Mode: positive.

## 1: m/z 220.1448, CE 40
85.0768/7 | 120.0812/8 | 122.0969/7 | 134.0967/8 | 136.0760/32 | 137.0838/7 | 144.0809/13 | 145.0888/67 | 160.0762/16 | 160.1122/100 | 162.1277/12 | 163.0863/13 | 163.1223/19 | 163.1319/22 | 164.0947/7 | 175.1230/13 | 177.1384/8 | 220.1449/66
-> Ion formula probably C12H18N3O+. Confidence 0.58. The spectrum may be mixed. tR 962 s.
Annotated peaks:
85.0768: C4H9N2+ (C8H9NO lost)
136.0760: C8H10NO+ (C4H8N2 lost)
144.0809: C10H10N+ (C2H8N2O lost)
145.0888: C10H11N+•
160.0762: C10H10NO+ (C2H8N2 lost)
160.1122: C11H14N+ (CH4N2O lost)
162.1277: C11H16N+ (CH2N2O lost)
175.1230: C11H15N2+ (CH3NO lost)
220.1449: C12H18N3O+ (precursor)

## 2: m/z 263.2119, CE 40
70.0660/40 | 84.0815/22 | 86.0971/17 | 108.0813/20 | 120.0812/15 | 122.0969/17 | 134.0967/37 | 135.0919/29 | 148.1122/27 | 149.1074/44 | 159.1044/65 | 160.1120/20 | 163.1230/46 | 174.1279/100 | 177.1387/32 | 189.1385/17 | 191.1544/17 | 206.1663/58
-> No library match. No confident formula. Low-mass fragments fit 108.0813 C7H10N+, 86.0971 C5H12N+, 84.0815 C5H10N+, 70.0660 C4H8N+. Commonly read as 86.0971 (leucine or isoleucine immonium), 84.0815 (lysine or pipecolate immonium), 70.0660 (proline immonium), though other structures fit. The spectrum may be mixed. tR 957 s.

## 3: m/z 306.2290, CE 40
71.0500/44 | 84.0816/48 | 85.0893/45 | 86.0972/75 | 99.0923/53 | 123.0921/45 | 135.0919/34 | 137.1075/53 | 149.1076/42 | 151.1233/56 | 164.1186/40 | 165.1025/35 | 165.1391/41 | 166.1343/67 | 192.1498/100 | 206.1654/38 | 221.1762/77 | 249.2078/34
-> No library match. No confident formula. Low-mass fragments fit 166.1343 C9H16N3+, 165.1391 C10H17N2+, 164.1186 C9H14N3+, 151.1233 C9H15N2+, 149.1076 C9H13N2+, 137.1075 C8H13N2+, 123.0921 C7H11N2+, 99.0923 C5H11N2+, 86.0972 C5H12N+, 84.0816 C5H10N+, 71.0500 C4H7O+. Commonly read as 86.0972 (leucine or isoleucine immonium), 84.0816 (lysine or pipecolate immonium), though other structures fit. The spectrum may be mixed. tR 962 s.

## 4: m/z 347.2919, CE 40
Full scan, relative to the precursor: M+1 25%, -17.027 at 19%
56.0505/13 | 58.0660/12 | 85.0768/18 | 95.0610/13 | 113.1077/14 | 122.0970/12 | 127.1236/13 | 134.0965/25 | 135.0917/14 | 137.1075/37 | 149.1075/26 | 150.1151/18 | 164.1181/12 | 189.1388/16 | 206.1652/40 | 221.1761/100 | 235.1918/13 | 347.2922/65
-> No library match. No confident formula. Low-mass fragments fit 137.1075 C8H13N2+, 127.1236 C7H15N2+, 113.1077 C6H13N2+, 95.0610 C5H7N2+, 85.0768 C4H9N2+, 58.0660 C3H8N+. tR 964 s.

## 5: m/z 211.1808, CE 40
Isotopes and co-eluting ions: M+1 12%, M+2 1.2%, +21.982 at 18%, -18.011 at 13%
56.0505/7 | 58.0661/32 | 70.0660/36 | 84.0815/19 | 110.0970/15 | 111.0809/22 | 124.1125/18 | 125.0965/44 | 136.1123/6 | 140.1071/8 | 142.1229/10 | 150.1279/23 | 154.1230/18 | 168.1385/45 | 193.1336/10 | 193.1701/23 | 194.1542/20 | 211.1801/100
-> Likely formula C12H22N2O ([M+H]+, ion C12H23N2O+). Confidence 0.75. tR 961 s.
Annotated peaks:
56.0505: C3H6N+ (C9H17NO lost)
58.0661: C3H8N+ (C9H15NO lost)
70.0660: C4H8N+ (C8H15NO lost)
84.0815: C5H10N+ (C7H13NO lost)
110.0970: C7H12N+ (C5H11NO lost)
111.0809: C7H11O+ (C5H12N2 lost)
124.1125: C8H14N+ (C4H9NO lost)
125.0965: C8H13O+ (C4H10N2 lost)
136.1123: C9H14N+ (C3H9NO lost)
140.1071: C8H14NO+ (C4H9N lost)
142.1229: C8H16NO+ (C4H7N lost)
150.1279: C10H16N+ (C2H7NO lost)
154.1230: C9H16NO+ (C3H7N lost)
168.1385: C10H18NO+ (C2H5N lost)
193.1701: C12H21N2+ (H2O lost)
194.1542: C12H20NO+ (NH3 lost)
211.1801: C12H23N2O+ (precursor)

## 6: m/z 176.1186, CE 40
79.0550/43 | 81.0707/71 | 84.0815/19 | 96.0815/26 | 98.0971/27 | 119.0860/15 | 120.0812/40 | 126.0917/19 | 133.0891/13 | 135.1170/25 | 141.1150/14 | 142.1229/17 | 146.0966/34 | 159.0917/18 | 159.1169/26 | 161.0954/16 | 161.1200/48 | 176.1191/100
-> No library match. No confident formula. Low-mass fragments fit 146.0966 C10H12N+, 135.1170 C10H15+, 119.0860 C9H11+, 96.0815 C6H10N+, 81.0707 C6H9+, 79.0550 C6H7+. The spectrum may be mixed. tR 963 s.

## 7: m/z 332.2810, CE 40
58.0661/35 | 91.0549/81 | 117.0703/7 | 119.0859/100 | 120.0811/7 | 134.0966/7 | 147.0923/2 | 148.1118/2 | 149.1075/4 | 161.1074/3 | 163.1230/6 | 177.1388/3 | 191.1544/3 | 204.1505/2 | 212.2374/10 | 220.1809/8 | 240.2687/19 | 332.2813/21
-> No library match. No confident formula. Low-mass fragments fit 119.0859 C9H11+, 117.0703 C9H9+, 91.0549 C7H7+. Commonly read as 91.0549 (benzyl or tropylium), though other structures fit. The spectrum may be mixed. tR 962 s.

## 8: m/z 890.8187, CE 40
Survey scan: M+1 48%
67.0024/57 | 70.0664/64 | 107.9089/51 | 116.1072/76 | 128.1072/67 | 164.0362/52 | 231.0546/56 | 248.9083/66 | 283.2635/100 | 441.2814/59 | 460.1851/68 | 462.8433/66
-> Ion formula probably C56H108NO6+. tR 956 s.

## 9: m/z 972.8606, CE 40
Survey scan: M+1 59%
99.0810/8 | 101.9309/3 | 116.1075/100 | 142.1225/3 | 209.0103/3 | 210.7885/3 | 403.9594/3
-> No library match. No confident formula. Low-mass fragments fit 116.1075 C6H14NO+, 99.0810 C6H11O+. tR 958 s.

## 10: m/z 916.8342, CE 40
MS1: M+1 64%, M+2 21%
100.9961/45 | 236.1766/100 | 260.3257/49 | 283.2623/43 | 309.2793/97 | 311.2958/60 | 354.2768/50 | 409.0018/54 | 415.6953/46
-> Ion formula probably C58H110NO6+. tR 958 s.

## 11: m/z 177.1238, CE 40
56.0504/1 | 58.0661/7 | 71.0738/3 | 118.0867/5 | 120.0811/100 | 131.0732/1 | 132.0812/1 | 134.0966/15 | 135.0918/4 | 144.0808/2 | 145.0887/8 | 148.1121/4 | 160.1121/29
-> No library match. No confident formula. Low-mass fragments fit 118.0867 C5H12NO2+. The spectrum may be mixed. tR 964 s.

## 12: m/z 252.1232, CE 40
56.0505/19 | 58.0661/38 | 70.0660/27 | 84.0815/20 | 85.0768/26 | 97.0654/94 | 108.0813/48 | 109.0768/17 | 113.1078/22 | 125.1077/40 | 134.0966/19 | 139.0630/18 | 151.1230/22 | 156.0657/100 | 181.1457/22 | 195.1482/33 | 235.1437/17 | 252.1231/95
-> Ion formula probably C13H18NO4+. The call may need more than this one scan. Confidence 0.76. The spectrum may be mixed. tR 962 s.
Annotated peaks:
56.0505: C3H6N+ (C10H12O4 lost)
58.0661: C3H8N+ (C10H10O4 lost)
70.0660: C4H8N+ (C9H10O4 lost)
84.0815: C5H10N+ (C8H8O4 lost)
97.0654: C6H9O+ (C7H9NO3 lost)
108.0813: C7H10N+ (C6H8O4 lost)
139.0630: C7H9NO2+•
156.0657: C7H10NO3+ (C6H8O lost)
252.1231: C13H18NO4+ (precursor)

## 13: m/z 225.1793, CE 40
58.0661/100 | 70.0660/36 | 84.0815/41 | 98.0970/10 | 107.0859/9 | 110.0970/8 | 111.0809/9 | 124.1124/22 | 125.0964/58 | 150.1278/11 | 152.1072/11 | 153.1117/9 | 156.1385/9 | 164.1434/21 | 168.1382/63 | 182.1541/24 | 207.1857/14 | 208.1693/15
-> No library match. No confident formula. The spectrum may be mixed. tR 964 s.

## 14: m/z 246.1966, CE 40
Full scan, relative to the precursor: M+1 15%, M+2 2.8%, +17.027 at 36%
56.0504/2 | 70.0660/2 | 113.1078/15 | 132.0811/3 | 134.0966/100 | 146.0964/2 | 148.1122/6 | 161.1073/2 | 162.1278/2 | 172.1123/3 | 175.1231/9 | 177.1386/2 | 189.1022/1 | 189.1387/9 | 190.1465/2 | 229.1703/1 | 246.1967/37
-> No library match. Tentative formulas, best first: C15H24N3+, score 0.77. Under C15H24N3+: fragments: 189.1387 C12H17N2+, 175.1231 C11H15N2+, 148.1122 C10H14N+, 113.1078 C6H13N2+. tR 963 s.

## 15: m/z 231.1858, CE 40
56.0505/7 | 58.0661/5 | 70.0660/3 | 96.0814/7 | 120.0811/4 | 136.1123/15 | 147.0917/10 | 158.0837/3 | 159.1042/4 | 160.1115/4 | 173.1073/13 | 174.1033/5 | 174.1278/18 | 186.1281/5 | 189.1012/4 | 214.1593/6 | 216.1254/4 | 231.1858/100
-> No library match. No confident formula. Mass differences fit NH3 to 214.1593. Low-mass fragments fit 136.1123 C9H14N+, 96.0814 C6H10N+, 70.0660 C4H8N+. Commonly read as 70.0660 (proline immonium), though other structures fit. The spectrum may be mixed. tR 964 s.

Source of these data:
Organism or sample type: Mus musculus
Mass spectrometer: Thermo Q Exactive Plus Orbitrap
Treatment: transverse aortic constriction
Genotype: Fgf21 floxed control (wild type)
Material: heart
Time: 8 weeks post-surgery
Method: positive ion mode, reversed phase C18
Project: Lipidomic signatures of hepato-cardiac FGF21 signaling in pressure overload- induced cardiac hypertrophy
